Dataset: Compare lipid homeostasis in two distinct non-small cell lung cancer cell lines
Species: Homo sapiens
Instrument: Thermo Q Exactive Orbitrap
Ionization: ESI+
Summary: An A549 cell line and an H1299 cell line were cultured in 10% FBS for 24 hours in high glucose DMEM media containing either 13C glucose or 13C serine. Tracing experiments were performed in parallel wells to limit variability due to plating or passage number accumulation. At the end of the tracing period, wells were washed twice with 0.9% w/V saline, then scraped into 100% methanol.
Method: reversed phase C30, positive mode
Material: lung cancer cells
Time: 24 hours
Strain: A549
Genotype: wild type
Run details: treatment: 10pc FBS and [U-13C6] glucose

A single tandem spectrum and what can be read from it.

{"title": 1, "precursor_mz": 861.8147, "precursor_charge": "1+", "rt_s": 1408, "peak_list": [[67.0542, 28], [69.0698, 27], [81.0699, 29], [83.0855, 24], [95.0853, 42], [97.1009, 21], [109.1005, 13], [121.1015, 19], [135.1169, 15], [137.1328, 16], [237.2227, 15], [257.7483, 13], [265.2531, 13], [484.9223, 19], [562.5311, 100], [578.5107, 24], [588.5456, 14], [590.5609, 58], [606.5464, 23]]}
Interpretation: Fragments with one fitting formula: 95.0853 C7H11+, 81.0699 C6H9+, 67.0542 C5H7+.
